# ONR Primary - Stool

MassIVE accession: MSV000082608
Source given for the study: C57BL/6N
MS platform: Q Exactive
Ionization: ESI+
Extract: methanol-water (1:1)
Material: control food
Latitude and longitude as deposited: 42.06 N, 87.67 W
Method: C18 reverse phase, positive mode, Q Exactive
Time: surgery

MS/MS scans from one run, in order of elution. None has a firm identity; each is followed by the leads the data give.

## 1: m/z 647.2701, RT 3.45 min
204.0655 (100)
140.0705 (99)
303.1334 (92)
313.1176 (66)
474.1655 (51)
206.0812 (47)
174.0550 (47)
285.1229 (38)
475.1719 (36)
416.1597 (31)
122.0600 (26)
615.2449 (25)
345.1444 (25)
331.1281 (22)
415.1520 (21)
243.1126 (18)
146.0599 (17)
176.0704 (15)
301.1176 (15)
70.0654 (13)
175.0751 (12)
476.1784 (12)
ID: Likely formula C34H38N4O9 ([M+H]+, ion C34H39N4O9+).
Candidates for C34H38N4O9 [M+H]+, with the chance of each: COC(=O)C1C(=O)c2c([nH]c(Cc3[nH]c(C=O)c(C)c3CCO)c2C)C1c1[nH]c(C=C2NC(=O)C(CO)=C2C)c(C)c1CCC(=O)O (in silico) (15%); not listed (85%)
Annotated peaks: 615.2449: C33H35N4O8+; 476.1784: C23H28N2O9+•; 475.1719: C23H27N2O9+; 474.1655: C26H24N3O6+; 416.1597: C24H22N3O4+; 415.1520: C24H21N3O4+•; 345.1444: C18H21N2O5+; 331.1281: C17H19N2O5+; 313.1176: C17H17N2O4+; 303.1334: C16H19N2O4+; 301.1176: C16H17N2O4+; 285.1229: C16H17N2O3+; 243.1126: C14H15N2O2+; 206.0812: C11H12NO3+; 204.0655: C11H10NO3+; 176.0704: C10H10NO2+; 175.0751: C11H11O2+; 174.0550: C10H8NO2+; 146.0599: C9H8NO+; 140.0705: C7H10NO2+; 122.0600: C7H8NO+; 70.0654: C4H8N+

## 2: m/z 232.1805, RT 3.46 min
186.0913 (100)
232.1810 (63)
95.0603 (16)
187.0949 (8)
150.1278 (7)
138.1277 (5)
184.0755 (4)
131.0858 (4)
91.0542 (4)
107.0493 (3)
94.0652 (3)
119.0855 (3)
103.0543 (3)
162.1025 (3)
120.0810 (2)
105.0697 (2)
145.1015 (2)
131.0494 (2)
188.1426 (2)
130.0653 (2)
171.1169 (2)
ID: Best ion formula, uncertain: C14H22N3+. This spectrum alone may not be enough to confirm it. Some main peaks are unassigned, so the spectrum may be mixed.

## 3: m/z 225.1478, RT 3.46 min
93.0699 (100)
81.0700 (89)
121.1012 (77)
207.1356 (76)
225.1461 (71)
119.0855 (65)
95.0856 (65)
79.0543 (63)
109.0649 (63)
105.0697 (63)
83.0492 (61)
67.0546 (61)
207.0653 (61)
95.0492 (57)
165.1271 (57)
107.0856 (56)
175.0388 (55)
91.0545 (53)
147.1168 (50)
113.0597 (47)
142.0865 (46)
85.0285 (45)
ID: Losses from the precursor: C2H4O2 to 165.1271. Low-mass fragments fit 165.1271 C11H17O+, 147.1168 C11H15+, 121.1012 C9H13+, 119.0855 C9H11+, 113.0597 C6H9O2+, 109.0649 C7H9O+, 107.0856 C8H11+, 105.0697 C8H9+, 95.0856 C7H11+, 95.0492 C6H7O+, 93.0699 C7H9+, 91.0545 C7H7+, 85.0285 C4H5O2+, 83.0492 C5H7O+, 81.0700 C6H9+, 79.0543 C6H7+, 67.0546 C5H7+.

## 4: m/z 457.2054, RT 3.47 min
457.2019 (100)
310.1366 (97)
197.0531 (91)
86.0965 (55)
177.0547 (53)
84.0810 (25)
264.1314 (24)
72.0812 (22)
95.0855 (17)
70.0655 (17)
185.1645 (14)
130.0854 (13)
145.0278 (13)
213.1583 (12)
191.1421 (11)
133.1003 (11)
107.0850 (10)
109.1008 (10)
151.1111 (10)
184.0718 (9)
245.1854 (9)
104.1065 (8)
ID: Losses from the precursor: C12H20O10 to 133.1003. Low-mass fragments fit 109.1008 C8H13+, 107.0850 C8H11+, 104.1065 C5H14NO+, 95.0855 C7H11+, 86.0965 C5H12N+, 84.0810 C5H10N+, 72.0812 C4H10N+, 70.0655 C4H8N+.

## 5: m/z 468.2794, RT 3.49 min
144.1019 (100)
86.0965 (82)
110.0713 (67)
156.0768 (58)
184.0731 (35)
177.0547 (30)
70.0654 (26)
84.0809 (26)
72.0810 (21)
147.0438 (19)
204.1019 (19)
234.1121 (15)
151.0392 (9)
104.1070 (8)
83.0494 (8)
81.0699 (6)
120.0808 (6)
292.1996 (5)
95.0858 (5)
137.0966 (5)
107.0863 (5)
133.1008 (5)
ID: Low-mass fragments fit 156.0768 C6H10N3O2+, 144.1019 C7H14NO2+, 120.0808 C8H10N+, 110.0713 C5H8N3+, 104.1070 C5H14NO+, 95.0858 C7H11+, 86.0965 C5H12N+, 84.0809 C5H10N+, 83.0494 C5H7O+, 81.0699 C6H9+, 72.0810 C4H10N+, 70.0654 C4H8N+.

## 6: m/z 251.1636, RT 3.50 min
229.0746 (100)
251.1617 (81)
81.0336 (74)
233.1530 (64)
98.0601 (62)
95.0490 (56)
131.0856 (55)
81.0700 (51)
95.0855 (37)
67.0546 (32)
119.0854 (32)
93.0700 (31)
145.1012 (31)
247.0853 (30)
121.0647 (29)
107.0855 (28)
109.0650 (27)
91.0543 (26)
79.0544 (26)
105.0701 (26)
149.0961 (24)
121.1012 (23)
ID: Losses from the precursor: H2O to 233.1530. Low-mass fragments fit 149.0961 C10H13O+, 145.1012 C11H13+, 131.0856 C10H11+, 121.1012 C9H13+, 121.0647 C8H9O+, 119.0854 C9H11+, 109.0650 C7H9O+, 107.0855 C8H11+, 105.0701 C8H9+, 95.0855 C7H11+, 95.0490 C6H7O+, 93.0700 C7H9+, 91.0543 C7H7+, 81.0700 C6H9+, 81.0336 C5H5O+, 79.0544 C6H7+, 67.0546 C5H7+.

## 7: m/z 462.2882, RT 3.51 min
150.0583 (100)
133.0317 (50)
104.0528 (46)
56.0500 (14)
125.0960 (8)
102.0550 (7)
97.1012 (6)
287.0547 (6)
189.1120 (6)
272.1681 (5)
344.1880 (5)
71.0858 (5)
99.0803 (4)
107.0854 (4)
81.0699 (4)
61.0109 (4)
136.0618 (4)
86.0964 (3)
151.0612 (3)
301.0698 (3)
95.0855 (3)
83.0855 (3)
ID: Best ion formula, uncertain: C23H44NO6S+.
Annotated peaks: 344.1880: C17H30NO4S+; 272.1681: C14H26NO2S+; 189.1120: C9H17O4+; 150.0583: C5H12NO2S+; 133.0317: C5H9O2S+; 125.0960: C8H13O+; 104.0528: C4H10NS+; 102.0550: C4H8NO2+; 99.0803: C6H11O+; 97.1012: C7H13+; 71.0858: C5H11+; 56.0500: C3H6N+

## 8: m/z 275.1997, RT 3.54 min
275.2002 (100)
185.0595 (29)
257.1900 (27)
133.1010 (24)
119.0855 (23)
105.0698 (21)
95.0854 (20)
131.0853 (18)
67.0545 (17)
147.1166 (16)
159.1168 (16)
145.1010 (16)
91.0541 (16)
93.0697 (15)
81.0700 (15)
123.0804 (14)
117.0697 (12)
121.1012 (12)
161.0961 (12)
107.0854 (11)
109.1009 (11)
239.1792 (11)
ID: Composition C18H27O2+; not identified further.
Annotated peaks: 275.2002: precursor; 257.1900: C18H25O+; 239.1792: C18H23+; 161.0961: C11H13O+; 159.1168: C12H15+; 147.1166: C11H15+; 145.1010: C11H13+; 133.1010: C10H13+; 131.0853: C10H11+; 123.0804: C8H11O+; 121.1012: C9H13+; 119.0855: C9H11+; 117.0697: C9H9+; 109.1009: C8H13+; 107.0854: C8H11+; 105.0698: C8H9+; 95.0854: C7H11+; 93.0697: C7H9+; 91.0541: C7H7+; 81.0700: C6H9+; 67.0545: C5H7+

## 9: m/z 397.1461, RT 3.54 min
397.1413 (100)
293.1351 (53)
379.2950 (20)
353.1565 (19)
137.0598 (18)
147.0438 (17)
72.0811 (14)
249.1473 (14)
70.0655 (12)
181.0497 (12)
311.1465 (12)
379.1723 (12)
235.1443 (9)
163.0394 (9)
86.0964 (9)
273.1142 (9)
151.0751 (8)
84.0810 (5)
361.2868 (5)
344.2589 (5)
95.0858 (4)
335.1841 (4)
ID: Losses from the precursor: CO2 to 353.1565, C3H2O3 to 311.1465. Low-mass fragments fit 137.0598 C8H9O2+, 95.0858 C7H11+, 86.0964 C5H12N+, 84.0810 C5H10N+, 72.0811 C4H10N+, 70.0655 C4H8N+.

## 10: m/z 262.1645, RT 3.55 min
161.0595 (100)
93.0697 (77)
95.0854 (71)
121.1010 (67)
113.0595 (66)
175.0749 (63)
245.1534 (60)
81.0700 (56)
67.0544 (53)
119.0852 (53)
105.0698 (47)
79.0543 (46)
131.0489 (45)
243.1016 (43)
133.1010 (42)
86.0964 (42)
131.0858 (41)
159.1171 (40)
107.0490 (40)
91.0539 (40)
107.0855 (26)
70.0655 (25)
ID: Best ion formula, uncertain: C12H24NO5+. A better scan would help confirm this.
Annotated peaks: 133.1010: C10H13+; 131.0858: C10H11+; 131.0489: C9H7O+; 121.1010: C9H13+; 119.0852: C9H11+; 113.0595: C6H9O2+; 107.0855: C8H11+; 107.0490: C7H7O+; 105.0698: C8H9+; 95.0854: C7H11+; 93.0697: C7H9+; 91.0539: C7H7+; 81.0700: C6H9+; 79.0543: C6H7+; 67.0544: C5H7+

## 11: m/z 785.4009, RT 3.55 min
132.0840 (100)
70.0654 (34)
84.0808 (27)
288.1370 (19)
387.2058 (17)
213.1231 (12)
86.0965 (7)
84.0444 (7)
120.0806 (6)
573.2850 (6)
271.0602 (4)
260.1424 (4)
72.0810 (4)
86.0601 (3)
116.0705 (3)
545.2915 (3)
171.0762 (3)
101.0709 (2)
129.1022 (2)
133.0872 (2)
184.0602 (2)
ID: Likely formula C38H56N8O8S ([M+H]+, ion C38H57N8O8S+).
Candidates for C38H56N8O8S [M+H]+, with the chance of each: CSCCC(C(=O)NC(CCC(N)=O)C(=O)NC(C(=O)NC(Cc1c[nH]c2ccccc12)C(=O)N1CCCC1C(=O)N1CCCC1C(=O)O)C(C)C)N(C)C (in silico) (10%); not listed (90%)
Annotated peaks: 288.1370: C12H22N3O3S+; 132.0840: C6H14NS+; 120.0806: C8H10N+; 86.0965: C5H12N+; 84.0808: C5H10N+; 84.0444: C4H6NO+; 70.0654: C4H8N+

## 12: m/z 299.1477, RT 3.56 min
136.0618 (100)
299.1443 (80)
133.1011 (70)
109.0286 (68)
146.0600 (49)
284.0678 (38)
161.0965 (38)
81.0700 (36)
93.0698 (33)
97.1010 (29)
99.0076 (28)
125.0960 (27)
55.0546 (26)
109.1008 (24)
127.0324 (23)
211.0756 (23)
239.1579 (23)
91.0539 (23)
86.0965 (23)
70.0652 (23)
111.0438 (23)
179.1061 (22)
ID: Low-mass fragments fit 136.0618 C5H6N5+, 133.1011 C10H13+, 125.0960 C8H13O+, 111.0438 C6H7O2+, 109.1008 C8H13+, 109.0286 C6H5O2+, 99.0076 C4H3O3+, 97.1010 C7H13+, 93.0698 C7H9+, 91.0539 C7H7+, 86.0965 C5H12N+, 81.0700 C6H9+, 70.0652 C4H8N+, 55.0546 C4H7+.

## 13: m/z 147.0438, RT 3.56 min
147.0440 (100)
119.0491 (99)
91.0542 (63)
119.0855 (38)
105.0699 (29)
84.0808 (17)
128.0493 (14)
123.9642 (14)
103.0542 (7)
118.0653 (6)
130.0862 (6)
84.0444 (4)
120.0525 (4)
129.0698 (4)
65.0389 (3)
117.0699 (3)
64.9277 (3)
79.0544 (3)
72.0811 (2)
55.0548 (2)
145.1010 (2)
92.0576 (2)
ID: Losses from the precursor: CO to 119.0491. Low-mass fragments fit 103.0542 C8H7+, 91.0542 C7H7+, 84.0808 C5H10N+.

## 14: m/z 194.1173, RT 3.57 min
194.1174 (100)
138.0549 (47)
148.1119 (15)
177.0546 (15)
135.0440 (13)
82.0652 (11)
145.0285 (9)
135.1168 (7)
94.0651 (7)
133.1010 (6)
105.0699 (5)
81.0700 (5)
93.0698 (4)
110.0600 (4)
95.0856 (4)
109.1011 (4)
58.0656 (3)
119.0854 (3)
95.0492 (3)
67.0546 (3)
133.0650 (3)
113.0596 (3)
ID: Likely formula C11H15NO2 ([M+H]+, ion C11H16NO2+).
Candidates for C11H15NO2 [M+H]+, with the chance of each: Isobutamben, CC(C)COC(=O)c1ccc(N)cc1 (10%); Butyl 4-aminobenzoate, CCCCOC(=O)c1ccc(N)cc1 (4%); not listed (86%)
Annotated peaks: 194.1174: precursor; 148.1119: C10H14N+; 138.0549: C7H8NO2+; 135.1168: C10H15+; 135.0440: C8H7O2+; 133.1010: C10H13+; 133.0650: C9H9O+; 119.0854: C9H11+; 113.0596: C6H9O2+; 110.0600: C6H8NO+; 109.1011: C8H13+; 105.0699: C8H9+; 95.0856: C7H11+; 95.0492: C6H7O+; 94.0651: C6H8N+; 93.0698: C7H9+; 82.0652: C5H8N+; 81.0700: C6H9+; 67.0546: C5H7+; 58.0656: C3H8N+

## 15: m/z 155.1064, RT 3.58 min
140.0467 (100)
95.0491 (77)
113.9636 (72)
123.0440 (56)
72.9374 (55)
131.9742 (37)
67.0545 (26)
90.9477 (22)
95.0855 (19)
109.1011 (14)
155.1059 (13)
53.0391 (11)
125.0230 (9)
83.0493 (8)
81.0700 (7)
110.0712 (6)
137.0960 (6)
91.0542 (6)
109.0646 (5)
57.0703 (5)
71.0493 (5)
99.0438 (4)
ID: Likely formula C9H14O2 ([M+H]+, ion C9H15O2+). Some main peaks are unassigned, so the spectrum may be mixed.

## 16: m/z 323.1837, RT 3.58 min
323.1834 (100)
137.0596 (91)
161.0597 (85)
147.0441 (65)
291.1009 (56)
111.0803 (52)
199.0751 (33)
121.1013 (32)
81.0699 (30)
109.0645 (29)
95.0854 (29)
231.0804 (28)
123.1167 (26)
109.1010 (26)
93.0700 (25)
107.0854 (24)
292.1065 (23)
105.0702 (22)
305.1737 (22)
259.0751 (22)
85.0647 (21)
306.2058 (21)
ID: Losses from the precursor: H2O to 305.1737. Low-mass fragments fit 123.1167 C9H15+, 121.1013 C9H13+, 111.0803 C7H11O+, 109.1010 C8H13+, 109.0645 C7H9O+, 107.0854 C8H11+, 105.0702 C8H9+, 95.0854 C7H11+, 93.0700 C7H9+, 85.0647 C5H9O+, 81.0699 C6H9+.

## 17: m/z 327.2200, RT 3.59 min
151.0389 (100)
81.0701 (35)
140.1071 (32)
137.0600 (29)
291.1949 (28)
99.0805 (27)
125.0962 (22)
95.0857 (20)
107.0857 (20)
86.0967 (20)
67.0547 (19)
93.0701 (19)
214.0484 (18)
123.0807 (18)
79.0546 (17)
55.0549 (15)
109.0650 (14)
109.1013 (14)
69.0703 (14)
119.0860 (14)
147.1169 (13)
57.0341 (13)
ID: Low-mass fragments fit 147.1169 C11H15+, 140.1071 C8H14NO+, 125.0962 C8H13O+, 123.0807 C8H11O+, 119.0860 C9H11+, 109.1013 C8H13+, 109.0650 C7H9O+, 107.0857 C8H11+, 99.0805 C6H11O+, 95.0857 C7H11+, 93.0701 C7H9+, 86.0967 C5H12N+, 81.0701 C6H9+, 79.0546 C6H7+, 69.0703 C5H9+, 67.0547 C5H7+, 57.0341 C3H5O+.

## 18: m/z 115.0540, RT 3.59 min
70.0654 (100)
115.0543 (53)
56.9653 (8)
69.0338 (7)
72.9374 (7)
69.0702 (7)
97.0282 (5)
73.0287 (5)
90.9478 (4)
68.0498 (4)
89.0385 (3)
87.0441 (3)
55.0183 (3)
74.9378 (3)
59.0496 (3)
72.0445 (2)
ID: Unknown.

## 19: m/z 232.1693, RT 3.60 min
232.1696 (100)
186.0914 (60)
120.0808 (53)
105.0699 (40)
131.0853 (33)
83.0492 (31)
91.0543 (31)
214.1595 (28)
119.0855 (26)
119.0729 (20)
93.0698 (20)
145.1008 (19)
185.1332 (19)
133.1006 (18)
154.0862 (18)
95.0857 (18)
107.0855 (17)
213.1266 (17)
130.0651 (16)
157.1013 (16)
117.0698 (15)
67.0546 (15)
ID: Best ion formula, uncertain: C15H22NO+.
Annotated peaks: 232.1696: precursor; 214.1595: C15H20N+; 185.1332: C14H17+; 157.1013: C12H13+; 145.1008: C11H13+; 133.1006: C10H13+; 131.0853: C10H11+; 130.0651: C9H8N+; 120.0808: C8H10N+; 119.0855: C9H11+; 119.0729: C8H9N+•; 117.0698: C9H9+; 107.0855: C8H11+; 105.0699: C8H9+; 95.0857: C7H11+; 93.0698: C7H9+; 91.0543: C7H7+; 83.0492: C5H7O+; 67.0546: C5H7+

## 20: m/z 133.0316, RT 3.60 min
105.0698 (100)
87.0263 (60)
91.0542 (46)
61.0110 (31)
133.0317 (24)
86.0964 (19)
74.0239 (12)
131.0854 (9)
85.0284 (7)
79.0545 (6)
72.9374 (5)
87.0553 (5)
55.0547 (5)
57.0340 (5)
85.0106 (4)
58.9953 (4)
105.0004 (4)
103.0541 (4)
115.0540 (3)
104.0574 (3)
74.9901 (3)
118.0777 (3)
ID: Losses from the precursor: CH2O2 to 87.0263. Low-mass fragments fit 85.0284 C4H5O2+.

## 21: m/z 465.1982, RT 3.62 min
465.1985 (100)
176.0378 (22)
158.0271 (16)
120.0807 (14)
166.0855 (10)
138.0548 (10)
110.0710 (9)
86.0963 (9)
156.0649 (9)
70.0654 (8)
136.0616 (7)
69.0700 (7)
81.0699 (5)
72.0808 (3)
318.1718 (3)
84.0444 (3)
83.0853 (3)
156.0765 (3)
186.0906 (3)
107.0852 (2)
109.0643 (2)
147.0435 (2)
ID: Best ion formula, uncertain: C24H30N2NaO6+. This ion alone may not settle the call.
Annotated peaks: 465.1985: precursor; 318.1718: C21H22N2O+•; 186.0906: C12H12NO+; 166.0855: C9H12NO2+; 156.0649: C7H10NO3+; 147.0435: C9H7O2+; 138.0548: C7H8NO2+; 120.0807: C8H10N+; 109.0643: C7H9O+; 107.0852: C8H11+; 86.0963: C5H12N+; 84.0444: C4H6NO+; 83.0853: C6H11+; 81.0699: C6H9+; 72.0808: C4H10N+; 70.0654: C4H8N+; 69.0700: C5H9+

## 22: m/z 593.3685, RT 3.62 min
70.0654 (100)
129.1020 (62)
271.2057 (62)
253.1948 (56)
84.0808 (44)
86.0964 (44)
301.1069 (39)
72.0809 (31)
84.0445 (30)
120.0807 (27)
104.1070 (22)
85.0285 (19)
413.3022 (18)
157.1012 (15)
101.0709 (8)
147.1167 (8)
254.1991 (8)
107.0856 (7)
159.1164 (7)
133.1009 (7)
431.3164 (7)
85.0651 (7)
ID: Low-mass fragments fit 159.1164 C12H15+, 157.1012 C12H13+, 147.1167 C11H15+, 133.1009 C10H13+, 129.1020 C6H13N2O+, 120.0807 C8H10N+, 107.0856 C8H11+, 104.1070 C5H14NO+, 101.0709 C4H9N2O+, 86.0964 C5H12N+, 85.0651 C5H9O+, 85.0285 C4H5O2+, 84.0808 C5H10N+, 84.0445 C4H6NO+, 72.0809 C4H10N+, 70.0654 C4H8N+.
